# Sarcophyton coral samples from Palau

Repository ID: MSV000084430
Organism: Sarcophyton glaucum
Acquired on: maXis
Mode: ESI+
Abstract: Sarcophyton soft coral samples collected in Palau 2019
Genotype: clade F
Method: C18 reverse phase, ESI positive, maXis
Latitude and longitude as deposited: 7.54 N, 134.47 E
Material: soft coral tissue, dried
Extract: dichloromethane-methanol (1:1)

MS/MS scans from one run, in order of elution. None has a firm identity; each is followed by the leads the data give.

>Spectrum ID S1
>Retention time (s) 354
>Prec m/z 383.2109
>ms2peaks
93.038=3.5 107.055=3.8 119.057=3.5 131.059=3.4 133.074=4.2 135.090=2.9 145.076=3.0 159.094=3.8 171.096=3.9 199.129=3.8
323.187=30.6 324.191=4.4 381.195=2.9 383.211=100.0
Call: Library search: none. No formula scored well. Low-mass fragments fit 145.076 C9H9N2+.

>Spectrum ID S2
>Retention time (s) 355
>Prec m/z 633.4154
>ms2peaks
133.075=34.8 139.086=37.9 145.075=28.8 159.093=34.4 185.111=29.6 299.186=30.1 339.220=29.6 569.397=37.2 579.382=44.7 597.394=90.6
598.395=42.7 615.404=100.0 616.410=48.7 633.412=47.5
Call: Best ion formula, uncertain: C40H57O6+. Another ion of the same compound would help confirm this. Much of the strong signal is not assigned to this ion.

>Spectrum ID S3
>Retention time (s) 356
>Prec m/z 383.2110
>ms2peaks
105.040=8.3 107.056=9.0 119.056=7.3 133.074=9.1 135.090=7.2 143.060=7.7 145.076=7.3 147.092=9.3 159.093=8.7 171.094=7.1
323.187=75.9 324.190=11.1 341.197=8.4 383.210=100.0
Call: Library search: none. No formula scored well. Low-mass fragments fit 147.092 C9H11N2+, 145.076 C9H9N2+, 143.060 C9H7N2+.

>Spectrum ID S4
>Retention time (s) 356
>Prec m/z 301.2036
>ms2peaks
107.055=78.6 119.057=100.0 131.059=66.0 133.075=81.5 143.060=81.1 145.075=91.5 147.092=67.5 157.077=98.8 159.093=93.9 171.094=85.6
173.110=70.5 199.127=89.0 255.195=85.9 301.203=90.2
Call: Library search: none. No formula scored well. Low-mass fragments fit 147.092 C9H11N2+, 145.075 C9H9N2+, 143.060 C9H7N2+.

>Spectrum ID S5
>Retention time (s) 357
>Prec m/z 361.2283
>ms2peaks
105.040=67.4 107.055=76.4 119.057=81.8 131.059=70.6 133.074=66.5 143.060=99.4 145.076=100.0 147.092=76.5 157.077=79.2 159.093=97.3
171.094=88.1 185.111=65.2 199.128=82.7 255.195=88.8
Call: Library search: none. No formula scored well. Low-mass fragments fit 147.092 C9H11N2+, 145.076 C9H9N2+, 143.060 C9H7N2+.

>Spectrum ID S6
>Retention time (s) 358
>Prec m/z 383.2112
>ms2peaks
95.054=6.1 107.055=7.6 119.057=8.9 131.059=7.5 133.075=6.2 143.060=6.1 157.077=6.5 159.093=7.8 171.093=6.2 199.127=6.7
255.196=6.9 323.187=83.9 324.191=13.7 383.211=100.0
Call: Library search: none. No formula scored well. Low-mass fragments fit 157.077 C10H9N2+.

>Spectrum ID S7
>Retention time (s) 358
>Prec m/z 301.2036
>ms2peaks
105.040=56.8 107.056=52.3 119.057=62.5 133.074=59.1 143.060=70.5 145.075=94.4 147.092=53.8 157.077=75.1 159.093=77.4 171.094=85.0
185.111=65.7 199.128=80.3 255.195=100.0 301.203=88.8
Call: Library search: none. No formula scored well. Low-mass fragments fit 147.092 C9H11N2+, 143.060 C9H7N2+.

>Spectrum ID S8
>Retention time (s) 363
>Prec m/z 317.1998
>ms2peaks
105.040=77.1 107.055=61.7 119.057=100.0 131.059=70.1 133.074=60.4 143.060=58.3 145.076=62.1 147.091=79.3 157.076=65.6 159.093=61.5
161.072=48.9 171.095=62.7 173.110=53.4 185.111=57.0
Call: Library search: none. No formula scored well. Low-mass fragments fit 157.076 C10H9N2+, 147.091 C9H11N2+, 145.076 C9H9N2+, 143.060 C9H7N2+.

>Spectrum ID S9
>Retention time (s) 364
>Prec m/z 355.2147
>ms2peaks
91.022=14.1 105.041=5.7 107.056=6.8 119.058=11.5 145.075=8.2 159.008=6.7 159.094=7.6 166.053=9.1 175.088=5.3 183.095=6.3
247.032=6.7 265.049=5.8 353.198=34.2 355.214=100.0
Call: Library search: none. No formula scored well.

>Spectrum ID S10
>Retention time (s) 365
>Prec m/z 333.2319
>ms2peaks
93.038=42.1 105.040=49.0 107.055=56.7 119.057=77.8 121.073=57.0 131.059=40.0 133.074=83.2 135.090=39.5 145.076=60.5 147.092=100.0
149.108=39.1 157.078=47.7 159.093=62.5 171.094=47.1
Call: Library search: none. No formula scored well. Low-mass fragments fit 149.108 C9H13N2+, 147.092 C9H11N2+, 145.076 C9H9N2+.

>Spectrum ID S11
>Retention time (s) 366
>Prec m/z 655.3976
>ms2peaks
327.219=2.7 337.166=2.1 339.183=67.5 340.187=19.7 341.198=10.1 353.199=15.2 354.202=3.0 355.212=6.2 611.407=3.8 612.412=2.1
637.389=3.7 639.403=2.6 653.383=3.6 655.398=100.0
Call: Composition C40H56NaO6+; not identified further.

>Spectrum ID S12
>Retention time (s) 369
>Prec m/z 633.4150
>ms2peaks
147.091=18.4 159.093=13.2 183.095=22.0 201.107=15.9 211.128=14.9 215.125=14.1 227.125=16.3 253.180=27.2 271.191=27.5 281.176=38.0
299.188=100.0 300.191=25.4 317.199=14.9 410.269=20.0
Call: Composition C40H57O6+; not identified further. Another ion of the same compound would help confirm this.

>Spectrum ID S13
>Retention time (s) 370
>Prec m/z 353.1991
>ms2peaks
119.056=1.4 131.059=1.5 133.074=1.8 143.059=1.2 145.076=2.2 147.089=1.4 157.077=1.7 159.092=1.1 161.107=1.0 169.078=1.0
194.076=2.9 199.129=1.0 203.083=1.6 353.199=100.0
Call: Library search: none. No formula scored well. Low-mass fragments fit 161.107 C10H13N2+, 145.076 C9H9N2+.

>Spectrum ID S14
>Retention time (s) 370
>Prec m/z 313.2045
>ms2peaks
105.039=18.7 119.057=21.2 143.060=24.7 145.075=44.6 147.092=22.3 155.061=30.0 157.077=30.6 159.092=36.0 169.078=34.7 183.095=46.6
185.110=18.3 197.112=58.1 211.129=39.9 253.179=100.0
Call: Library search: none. No formula scored well. Low-mass fragments fit 157.077 C10H9N2+, 147.092 C9H11N2+.

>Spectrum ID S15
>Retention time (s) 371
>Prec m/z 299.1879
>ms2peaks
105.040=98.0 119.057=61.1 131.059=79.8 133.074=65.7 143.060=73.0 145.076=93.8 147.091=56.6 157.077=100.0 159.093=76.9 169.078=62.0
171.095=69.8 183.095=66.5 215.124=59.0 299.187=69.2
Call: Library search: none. No formula scored well. Low-mass fragments fit 147.091 C9H11N2+, 145.076 C9H9N2+, 143.060 C9H7N2+.

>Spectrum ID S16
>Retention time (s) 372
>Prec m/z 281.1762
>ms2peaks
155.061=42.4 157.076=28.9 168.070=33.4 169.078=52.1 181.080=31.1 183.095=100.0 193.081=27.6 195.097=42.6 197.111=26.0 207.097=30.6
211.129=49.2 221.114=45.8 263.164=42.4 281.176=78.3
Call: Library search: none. No formula scored well. Neutral losses: H2O to 263.164. Low-mass fragments fit 157.076 C10H9N2+.

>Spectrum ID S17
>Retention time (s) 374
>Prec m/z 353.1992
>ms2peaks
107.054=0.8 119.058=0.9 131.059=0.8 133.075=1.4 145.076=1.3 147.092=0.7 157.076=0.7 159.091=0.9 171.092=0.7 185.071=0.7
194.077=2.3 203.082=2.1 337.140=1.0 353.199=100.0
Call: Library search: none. No formula scored well. Low-mass fragments fit 171.092 C11H11N2+, 157.076 C10H9N2+, 145.076 C9H9N2+.

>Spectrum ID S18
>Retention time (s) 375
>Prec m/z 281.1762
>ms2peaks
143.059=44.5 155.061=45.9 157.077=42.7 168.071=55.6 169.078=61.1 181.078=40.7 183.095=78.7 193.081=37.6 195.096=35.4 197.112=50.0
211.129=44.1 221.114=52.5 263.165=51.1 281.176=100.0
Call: Best ion formula, uncertain: C16H25O4+. The call may need more than this one scan. Much of the strong signal is not assigned to this ion.

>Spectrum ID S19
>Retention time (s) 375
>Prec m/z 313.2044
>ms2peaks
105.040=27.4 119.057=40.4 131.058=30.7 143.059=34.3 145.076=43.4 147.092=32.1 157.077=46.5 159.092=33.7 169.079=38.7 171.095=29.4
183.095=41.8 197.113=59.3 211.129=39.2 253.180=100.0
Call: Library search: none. No formula scored well.

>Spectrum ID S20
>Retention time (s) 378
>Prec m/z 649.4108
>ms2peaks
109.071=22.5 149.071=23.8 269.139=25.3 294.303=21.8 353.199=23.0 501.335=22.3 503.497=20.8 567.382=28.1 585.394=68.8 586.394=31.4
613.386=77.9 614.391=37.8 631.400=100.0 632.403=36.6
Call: Best ion formula, uncertain: C40H57O7+.

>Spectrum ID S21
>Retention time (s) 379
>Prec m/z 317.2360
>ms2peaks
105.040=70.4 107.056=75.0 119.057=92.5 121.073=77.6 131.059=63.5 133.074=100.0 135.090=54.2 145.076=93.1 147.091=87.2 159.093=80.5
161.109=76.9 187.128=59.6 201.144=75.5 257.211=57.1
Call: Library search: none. No formula scored well.

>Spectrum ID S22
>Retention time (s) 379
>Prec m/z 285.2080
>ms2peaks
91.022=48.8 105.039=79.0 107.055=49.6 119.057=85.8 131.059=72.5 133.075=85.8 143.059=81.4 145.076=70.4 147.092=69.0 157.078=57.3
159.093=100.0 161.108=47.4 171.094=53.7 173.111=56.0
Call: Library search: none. No formula scored well. Low-mass fragments fit 147.092 C9H11N2+, 145.076 C9H9N2+.

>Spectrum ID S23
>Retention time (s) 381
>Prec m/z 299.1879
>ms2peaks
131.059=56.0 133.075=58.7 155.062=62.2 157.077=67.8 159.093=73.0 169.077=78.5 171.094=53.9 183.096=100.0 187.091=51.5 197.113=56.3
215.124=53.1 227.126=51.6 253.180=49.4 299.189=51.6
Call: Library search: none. No formula scored well.

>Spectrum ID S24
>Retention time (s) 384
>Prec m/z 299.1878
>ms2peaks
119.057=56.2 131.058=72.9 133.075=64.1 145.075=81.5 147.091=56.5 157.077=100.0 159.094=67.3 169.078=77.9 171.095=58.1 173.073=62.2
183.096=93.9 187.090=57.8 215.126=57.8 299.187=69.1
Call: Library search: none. No formula scored well. Low-mass fragments fit 147.091 C9H11N2+.

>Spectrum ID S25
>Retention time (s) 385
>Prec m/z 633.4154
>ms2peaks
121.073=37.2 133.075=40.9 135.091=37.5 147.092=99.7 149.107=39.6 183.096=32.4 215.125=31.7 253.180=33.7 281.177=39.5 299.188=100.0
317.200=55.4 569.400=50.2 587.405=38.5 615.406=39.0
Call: Best ion formula, uncertain: C40H57O6+. Another ion of the same compound would help confirm this. Much of the strong signal is not assigned to this ion.

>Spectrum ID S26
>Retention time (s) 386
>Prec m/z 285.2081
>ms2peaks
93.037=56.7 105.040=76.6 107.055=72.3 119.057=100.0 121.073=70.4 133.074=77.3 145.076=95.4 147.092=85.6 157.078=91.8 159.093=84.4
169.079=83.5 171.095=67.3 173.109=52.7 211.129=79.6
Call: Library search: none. No formula scored well. Low-mass fragments fit 147.092 C9H11N2+, 145.076 C9H9N2+.

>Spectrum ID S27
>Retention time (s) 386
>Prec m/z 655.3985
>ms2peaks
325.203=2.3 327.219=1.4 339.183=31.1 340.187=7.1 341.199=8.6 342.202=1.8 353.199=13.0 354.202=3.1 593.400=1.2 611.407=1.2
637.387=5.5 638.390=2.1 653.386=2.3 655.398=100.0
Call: Ion C40H56NaO6+, likely [M+Na]+ of C40H56O6; structure open.

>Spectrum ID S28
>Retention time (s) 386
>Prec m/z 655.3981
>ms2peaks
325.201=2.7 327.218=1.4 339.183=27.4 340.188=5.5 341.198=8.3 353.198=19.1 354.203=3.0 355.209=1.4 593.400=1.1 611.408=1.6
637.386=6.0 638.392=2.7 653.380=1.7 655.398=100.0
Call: Ion C40H56NaO6+, likely [M+Na]+ of C40H56O6; structure open.

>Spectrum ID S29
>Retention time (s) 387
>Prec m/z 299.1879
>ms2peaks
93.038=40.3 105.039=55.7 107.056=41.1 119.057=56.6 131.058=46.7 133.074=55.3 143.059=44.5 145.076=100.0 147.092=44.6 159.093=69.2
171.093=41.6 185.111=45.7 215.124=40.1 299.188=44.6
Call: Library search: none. No formula scored well. Low-mass fragments fit 147.092 C9H11N2+, 145.076 C9H9N2+.
